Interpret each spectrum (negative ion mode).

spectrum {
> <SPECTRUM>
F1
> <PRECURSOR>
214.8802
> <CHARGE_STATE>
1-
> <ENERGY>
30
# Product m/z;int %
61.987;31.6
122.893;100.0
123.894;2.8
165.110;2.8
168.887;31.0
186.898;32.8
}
Reads as inorganic or metal-containing ion. (p = 0.80). RT 485 s.

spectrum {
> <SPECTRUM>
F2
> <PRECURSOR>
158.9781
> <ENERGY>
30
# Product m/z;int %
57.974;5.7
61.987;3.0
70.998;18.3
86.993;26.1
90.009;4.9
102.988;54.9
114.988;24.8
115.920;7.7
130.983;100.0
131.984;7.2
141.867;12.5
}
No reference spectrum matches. Formula: undetermined. Neutral losses: CO to 130.983, CO2 to 114.988. RT 485 s.

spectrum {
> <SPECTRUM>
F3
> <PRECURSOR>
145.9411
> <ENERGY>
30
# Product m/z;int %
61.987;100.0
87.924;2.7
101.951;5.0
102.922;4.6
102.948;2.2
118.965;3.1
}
Reads as inorganic or metal-containing ion. (p = 0.80) The spectrum may be mixed. RT 485 s.

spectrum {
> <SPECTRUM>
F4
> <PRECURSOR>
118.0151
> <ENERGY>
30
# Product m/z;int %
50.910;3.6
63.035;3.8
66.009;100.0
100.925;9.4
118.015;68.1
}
Composition C3H4NO4-; not identified further. A better scan would help confirm this. RT 485 s.

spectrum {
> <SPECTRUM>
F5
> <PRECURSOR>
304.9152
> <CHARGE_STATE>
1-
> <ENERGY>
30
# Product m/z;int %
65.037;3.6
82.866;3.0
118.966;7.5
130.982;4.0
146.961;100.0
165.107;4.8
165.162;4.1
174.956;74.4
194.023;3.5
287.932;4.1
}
Reads as inorganic or metal-containing ion. (p = 0.80). RT 486 s.

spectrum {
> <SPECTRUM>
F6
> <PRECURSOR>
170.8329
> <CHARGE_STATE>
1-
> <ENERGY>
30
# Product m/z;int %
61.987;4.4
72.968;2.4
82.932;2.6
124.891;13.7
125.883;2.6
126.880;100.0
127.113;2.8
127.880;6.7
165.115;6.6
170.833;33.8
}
Reads as inorganic or metal-containing ion. (p = 0.80) The spectrum may be mixed. RT 486 s.

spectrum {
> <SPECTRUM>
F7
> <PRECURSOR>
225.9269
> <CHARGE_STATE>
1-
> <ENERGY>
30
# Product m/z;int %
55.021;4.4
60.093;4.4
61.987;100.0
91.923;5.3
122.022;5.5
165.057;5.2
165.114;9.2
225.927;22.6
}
Reads as inorganic or metal-containing ion. A better scan would help confirm this. (p = 0.78). RT 487 s.

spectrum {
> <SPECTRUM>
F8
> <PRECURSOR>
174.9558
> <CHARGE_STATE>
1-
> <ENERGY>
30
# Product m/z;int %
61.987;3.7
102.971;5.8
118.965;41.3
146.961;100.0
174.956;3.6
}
Reads as inorganic or metal-containing ion. (p = 0.80). RT 487 s.

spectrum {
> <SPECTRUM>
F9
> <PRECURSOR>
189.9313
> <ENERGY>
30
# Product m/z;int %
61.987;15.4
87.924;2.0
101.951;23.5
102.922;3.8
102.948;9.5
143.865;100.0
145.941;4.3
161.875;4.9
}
Reads as inorganic or metal-containing ion. (p = 0.80) The spectrum may be mixed. RT 488 s.

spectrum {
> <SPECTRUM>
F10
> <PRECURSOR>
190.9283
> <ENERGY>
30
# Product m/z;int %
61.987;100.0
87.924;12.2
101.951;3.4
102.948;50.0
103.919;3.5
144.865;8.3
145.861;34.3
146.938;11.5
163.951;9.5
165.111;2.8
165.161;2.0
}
Reads as inorganic or metal-containing ion. (p = 0.80). RT 488 s.

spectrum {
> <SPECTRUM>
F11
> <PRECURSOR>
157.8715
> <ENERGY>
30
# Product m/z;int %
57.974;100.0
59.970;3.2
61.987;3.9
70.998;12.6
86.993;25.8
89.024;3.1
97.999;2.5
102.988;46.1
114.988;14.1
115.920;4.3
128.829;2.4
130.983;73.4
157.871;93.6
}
Reads as inorganic or metal-containing ion. (p = 0.80). RT 488 s.

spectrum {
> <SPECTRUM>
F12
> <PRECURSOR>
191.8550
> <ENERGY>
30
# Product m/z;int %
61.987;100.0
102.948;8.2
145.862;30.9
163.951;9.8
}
Reads as inorganic or metal-containing ion. (p = 0.80) The spectrum may be mixed. RT 488 s.

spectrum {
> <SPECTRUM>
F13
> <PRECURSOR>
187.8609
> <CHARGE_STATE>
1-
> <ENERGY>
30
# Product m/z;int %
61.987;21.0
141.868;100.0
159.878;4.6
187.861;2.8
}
Reads as inorganic or metal-containing ion. (p = 0.80). RT 488 s.

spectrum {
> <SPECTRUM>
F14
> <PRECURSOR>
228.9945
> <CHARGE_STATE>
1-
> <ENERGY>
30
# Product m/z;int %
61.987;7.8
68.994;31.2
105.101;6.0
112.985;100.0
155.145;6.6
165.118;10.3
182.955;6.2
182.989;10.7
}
Composition C4H3F6O4-; not identified further. RT 489 s.

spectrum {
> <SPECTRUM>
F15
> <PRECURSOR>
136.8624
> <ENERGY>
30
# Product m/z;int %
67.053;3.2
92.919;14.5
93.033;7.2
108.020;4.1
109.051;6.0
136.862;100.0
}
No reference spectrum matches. Formula: undetermined. RT 489 s.

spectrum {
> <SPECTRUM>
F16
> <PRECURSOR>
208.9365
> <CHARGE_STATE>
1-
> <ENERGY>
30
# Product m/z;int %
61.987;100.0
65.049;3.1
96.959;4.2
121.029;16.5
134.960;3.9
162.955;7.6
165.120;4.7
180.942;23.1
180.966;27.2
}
Reads as inorganic or metal-containing ion. (p = 0.80). RT 489 s.

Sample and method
Species: Homo sapiens
Mass spectrometer: Thermo Q Exactive Orbitrap
Time: 24 h
Material: cultured cells
Method: negative mode, reversed phase
Strain: T24 bladder cancer cell line
Sample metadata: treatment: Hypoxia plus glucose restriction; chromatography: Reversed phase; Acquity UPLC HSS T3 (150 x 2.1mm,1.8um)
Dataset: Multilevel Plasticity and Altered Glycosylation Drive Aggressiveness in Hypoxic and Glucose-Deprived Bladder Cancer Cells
